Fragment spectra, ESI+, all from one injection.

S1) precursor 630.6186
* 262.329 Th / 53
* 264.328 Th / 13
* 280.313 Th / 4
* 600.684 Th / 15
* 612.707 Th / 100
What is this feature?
Ion formula C42H80NO2+; adduct and structure open. This scan alone may not settle the call. Much of the strong signal is not assigned to this ion. RT 24.6 min.

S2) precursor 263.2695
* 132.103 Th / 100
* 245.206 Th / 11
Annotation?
Ion formula probably C14H35N2O2+. This scan alone may not settle the call. RT 24.7 min.

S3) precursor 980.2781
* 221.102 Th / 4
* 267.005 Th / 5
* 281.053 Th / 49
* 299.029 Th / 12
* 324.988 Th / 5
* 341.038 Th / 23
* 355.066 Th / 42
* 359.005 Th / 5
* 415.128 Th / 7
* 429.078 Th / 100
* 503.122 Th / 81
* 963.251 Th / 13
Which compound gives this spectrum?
Likely siloxane background ion. This scan alone may not settle the call. (p = 0.93). RT 24.7 min.

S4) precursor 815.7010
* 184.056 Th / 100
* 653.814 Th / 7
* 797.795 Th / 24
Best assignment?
Ion formula probably C47H96N2O6P+. Much of the strong signal is not assigned to this ion. RT 24.8 min.

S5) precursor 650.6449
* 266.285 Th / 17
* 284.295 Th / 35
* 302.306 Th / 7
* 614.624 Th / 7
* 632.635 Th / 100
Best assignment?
Tentatively the lipid Cer 42:1;O2 (C42H83NO3, [M+H]+). (p = 0.67). RT 24.8 min.
Peak assignments: 266.285: C18H36N+; 284.295: C18H38NO+; 302.306: C18H40NO2+; 614.624: C42H80NO+ loss of 2 H2O; 632.635: C42H82NO2+ loss of H2O

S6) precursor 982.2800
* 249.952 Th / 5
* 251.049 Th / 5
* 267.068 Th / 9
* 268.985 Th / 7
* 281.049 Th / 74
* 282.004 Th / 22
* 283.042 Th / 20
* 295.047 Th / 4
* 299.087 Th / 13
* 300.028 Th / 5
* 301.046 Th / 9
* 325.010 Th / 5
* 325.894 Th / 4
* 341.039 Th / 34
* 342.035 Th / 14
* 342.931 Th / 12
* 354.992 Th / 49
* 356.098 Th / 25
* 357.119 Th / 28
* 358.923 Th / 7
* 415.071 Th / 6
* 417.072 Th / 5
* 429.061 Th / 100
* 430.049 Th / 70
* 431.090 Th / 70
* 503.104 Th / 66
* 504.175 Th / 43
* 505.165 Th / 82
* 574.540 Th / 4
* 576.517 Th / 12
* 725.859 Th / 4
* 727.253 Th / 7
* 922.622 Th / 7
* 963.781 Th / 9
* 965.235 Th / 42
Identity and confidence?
Ion formula probably C43H52NO25+. This scan alone may not settle the call. (p = 0.71). RT 24.9 min.
Peak assignments: 354.992: C13H7O12+; 356.098: C15H18NO9+; 357.119: C16H21O9+; 358.923: C3H3O20+; 415.071: C13H19O15+; 429.061: C24H13O8+; 504.175: C39H22N+; 505.165: C32H25O6+

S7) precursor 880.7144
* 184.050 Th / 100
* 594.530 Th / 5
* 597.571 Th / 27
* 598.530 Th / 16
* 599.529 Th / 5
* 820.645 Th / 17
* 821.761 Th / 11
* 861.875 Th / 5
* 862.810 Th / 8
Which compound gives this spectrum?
Tentatively the lipid PC O-44:4 (C52H98NO7P, [M+H]+). This scan alone may not settle the call. (p = 0.68). RT 24.9 min.
Peak assignments: 598.530: C36H73NO3P+

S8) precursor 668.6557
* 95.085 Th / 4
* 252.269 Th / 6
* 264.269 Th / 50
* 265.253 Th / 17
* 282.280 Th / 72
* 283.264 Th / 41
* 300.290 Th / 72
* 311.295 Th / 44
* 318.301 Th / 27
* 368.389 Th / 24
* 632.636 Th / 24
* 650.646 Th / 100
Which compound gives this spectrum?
Probably Cer 42:0;O3, C42H85NO4, as [M+H]+. (p = 0.75). RT 24.9 min.
Peak assignments: 95.085: C7H11+; 252.269: C17H34N+; 264.269: C18H34N+; 265.253: C18H33O+; 282.280: C18H36NO+; 283.264: C18H35O2+; 300.290: C18H38NO2+; 311.295: C20H39O2+; 318.301: C18H40NO3+; 368.389: C24H50NO+; 632.636: C42H82NO2+ loss of 2 H2O; 650.646: C42H84NO3+ loss of H2O

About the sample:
Instrument: LTQ Velos ETD
Method: LC-MS/MS lipidomics, positive mode
Run type: pooled QC
Data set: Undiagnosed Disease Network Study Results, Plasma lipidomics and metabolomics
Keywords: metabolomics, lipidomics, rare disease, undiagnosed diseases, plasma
